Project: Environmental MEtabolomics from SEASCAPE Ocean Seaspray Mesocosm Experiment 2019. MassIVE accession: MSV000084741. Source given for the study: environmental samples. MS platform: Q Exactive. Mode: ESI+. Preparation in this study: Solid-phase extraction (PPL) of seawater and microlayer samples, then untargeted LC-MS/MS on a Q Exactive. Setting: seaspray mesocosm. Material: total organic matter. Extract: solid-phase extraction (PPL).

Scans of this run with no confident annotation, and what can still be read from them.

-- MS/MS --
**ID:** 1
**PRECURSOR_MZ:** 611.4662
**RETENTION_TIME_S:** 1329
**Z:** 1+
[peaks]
1. 81.070 <80> <C6H9+>
2. 95.085 <100> <C7H11+>
3. 109.101 <60> <C8H13+>
4. 121.101 <59> <C9H13+>
5. 131.085 <55> <C10H11+>
6. 133.101 <67> <C10H13+>
7. 135.117 <64> <C10H15+>
8. 145.101 <61> <C11H13+>
9. 147.117 <59> <C11H15+>
10. 159.117 <68> <C12H15+>
11. 161.132 <54> <C12H17+>
12. 173.133 <75> <C13H17+>
13. 185.132 <51> <C14H17+>
14. 187.148 <82> <C14H19+>
15. 199.148 <57> <C15H19+>
16. 201.164 <74> <C15H21+>
17. 267.211 <58> <C20H27+>
18. 285.221 <97> <C20H29O+>
-> Likely formula C39H62O5 ([M+H]+, ion C39H63O5+). Estimated probability 0.81.

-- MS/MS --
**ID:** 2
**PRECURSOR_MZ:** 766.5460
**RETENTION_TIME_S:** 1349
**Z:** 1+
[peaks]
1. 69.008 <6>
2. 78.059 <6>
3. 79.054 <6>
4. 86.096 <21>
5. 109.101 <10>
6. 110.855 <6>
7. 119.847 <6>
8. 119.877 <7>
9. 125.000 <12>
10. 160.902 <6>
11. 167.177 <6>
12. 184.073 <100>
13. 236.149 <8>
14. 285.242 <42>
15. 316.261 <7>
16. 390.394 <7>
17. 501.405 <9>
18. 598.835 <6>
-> Small ions: 109.101 C8H13+, 86.096 C5H12N+, 79.054 C6H7+, 69.008 C2HN2O+.

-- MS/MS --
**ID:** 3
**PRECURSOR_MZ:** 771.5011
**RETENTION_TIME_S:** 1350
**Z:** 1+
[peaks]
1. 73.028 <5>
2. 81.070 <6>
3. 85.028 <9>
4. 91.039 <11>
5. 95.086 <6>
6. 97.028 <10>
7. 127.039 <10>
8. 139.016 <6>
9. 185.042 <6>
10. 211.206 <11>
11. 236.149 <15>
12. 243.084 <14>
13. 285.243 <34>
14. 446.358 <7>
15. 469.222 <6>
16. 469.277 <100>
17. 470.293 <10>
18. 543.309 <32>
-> Small ions: 127.039 C6H7O3+, 95.086 C7H11+, 91.039 C3H7O3+, 85.028 C4H5O2+, 81.070 C6H9+, 73.028 C3H5O2+.

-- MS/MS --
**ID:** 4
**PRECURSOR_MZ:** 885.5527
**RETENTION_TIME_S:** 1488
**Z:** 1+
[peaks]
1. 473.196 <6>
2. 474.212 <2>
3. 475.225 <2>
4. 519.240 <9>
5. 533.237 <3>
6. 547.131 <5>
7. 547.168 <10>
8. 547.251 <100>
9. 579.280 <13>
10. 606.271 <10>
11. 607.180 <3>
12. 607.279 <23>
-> Tentative composition C55H73N4O6+. A better scan would help confirm this.
